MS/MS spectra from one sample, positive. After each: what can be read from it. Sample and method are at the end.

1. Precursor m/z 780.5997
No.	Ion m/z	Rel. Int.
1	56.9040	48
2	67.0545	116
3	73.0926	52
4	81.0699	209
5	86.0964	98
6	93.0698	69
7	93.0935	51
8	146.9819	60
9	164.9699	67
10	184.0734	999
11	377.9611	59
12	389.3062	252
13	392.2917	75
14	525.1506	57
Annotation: No formula scored well. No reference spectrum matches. Retention time: 388 s.

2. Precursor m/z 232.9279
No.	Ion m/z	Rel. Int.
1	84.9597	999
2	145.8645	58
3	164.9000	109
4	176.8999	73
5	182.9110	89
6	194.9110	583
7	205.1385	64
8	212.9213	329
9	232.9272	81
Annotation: Likely inorganic or metal-containing ion. Retention time: 425 s.

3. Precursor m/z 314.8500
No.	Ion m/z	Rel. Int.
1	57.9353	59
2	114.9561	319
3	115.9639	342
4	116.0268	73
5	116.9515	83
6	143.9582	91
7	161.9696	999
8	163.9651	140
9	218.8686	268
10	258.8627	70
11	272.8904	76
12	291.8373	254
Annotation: Likely inorganic or metal-containing ion. Retention time: 872 s.

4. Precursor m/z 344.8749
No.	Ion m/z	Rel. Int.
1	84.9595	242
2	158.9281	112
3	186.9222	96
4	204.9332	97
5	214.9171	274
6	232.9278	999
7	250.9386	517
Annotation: Likely inorganic or metal-containing ion. Retention time: 907 s.

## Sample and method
Acquired on: Q Exactive
Run type: blank
Title: ABX 3D Mouse Plates 22-28
